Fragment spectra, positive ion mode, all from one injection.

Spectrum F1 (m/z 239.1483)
133.0857:999 <C6H13O3+>; 151.0963:94 <C6H15O4+ (C4H8O2 lost)>; 177.1119:123 <C8H17O4+ (C2H6O2 lost)>; 195.1223:81 <C8H19O5+ (C2H4O lost)>; 239.1486:212 <C10H23O6+ (precursor)>
Interpretation: Likely pentaethylene glycol, OCCOCCOCCOCCOCCO (C10H22O6, [M+H]+). Likely class: Organooxygen compounds. Retention 3.1 min.
Structure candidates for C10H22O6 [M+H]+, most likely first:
pentaethylene glycol, OCCOCCOCCOCCOCCO (75%)
something else (25%)

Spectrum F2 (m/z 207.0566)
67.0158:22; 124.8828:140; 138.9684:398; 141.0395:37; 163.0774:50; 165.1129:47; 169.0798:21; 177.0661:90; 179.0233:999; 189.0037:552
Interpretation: Ion formula probably C12H12ClO+. This scan alone may not settle the call. Much of the strong signal is not assigned to this ion. Retention 4.3 min.

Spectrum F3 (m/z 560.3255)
96.0869:27; 99.0438:69 <C5H7O2+>; 102.0677:33; 103.0386:863 <C4H7O3+>; 103.0753:56 <C5H11O2+>; 112.1512:20; 113.0594:56 <C6H9O2+>; 115.0750:30; 117.0897:47; 121.0854:42 <C5H13O3+>; 124.0806:28; 129.0902:42 <C7H13O2+>; 131.0701:215 <C6H11O3+>; 133.0857:999 <C6H13O3+>; 147.0649:248 <C6H11O4+>; 163.0968:46 <C7H15O4+>; 173.0804:31; 175.0962:151 <C8H15O4+>; 177.1119:263 <C8H17O4+>; 184.0735:29; 191.0910:126 <C8H15O5+>; 207.1220:44 <C9H19O5+>; 227.8622:25; 235.1177:52 <C10H19O6+>; 286.7827:29; 560.3196:100
Interpretation: Ion formula probably C24H50NO13+. Retention 4.2 min.

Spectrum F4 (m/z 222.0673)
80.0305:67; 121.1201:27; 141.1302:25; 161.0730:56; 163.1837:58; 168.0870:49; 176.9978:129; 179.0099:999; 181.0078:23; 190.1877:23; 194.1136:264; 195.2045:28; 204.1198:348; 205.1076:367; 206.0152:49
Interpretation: Ion formula C12H13ClNO+; adduct and structure open. This scan alone may not settle the call. Much of the strong signal is not assigned to this ion. Retention 4.2 min.

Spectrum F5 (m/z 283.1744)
119.0490:22; 133.0858:999 <C6H13O3+>; 151.0965:24; 177.1119:208 <C8H17O4+>; 195.1224:57 <C8H19O5+ (C4H8O2 lost)>; 239.1487:59 <C10H23O6+ (C2H4O lost)>; 283.1746:161 <C12H27O7+ (precursor)>
Interpretation: Likely Hexaethylene glycol, OCCOCCOCCOCCOCCOCCO (C12H26O7, [M+H]+). Retention 3.1 min.
Structure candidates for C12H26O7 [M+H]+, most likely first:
Hexaethylene glycol, OCCOCCOCCOCCOCCOCCO (84%)
something else (16%)

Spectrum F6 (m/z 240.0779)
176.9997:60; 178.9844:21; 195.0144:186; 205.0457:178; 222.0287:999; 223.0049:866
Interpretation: Ion formula C12H15ClNO2+; adduct and structure open. This scan alone may not settle the call. Much of the strong signal is not assigned to this ion. Retention 4.2 min.

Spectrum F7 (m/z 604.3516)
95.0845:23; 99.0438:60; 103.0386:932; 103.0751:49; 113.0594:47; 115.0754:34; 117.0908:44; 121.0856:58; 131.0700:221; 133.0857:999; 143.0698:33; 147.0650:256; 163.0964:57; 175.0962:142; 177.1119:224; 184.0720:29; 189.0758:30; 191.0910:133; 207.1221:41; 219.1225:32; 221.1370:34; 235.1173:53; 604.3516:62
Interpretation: Small ions: 121.0856 C5H13O3+, 103.0386 C4H7O3+. Candidate ion formulas, none certain: C30H56NO7P2+, score 0.27. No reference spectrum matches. Retention 4.2 min.

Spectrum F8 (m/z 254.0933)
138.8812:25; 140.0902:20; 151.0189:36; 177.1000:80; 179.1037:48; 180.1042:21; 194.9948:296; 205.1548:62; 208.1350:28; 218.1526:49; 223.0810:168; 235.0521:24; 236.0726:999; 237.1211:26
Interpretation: Ion formula C13H17ClNO2+; adduct and structure open. This scan alone may not settle the call. Much of the strong signal is not assigned to this ion. Retention 4.2 min.

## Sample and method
Source: Papio anubis
Mass spectrometer: LTQ Orbitrap Velos (Thermo Scientific)
Material: fetal cardiac tissue
Study: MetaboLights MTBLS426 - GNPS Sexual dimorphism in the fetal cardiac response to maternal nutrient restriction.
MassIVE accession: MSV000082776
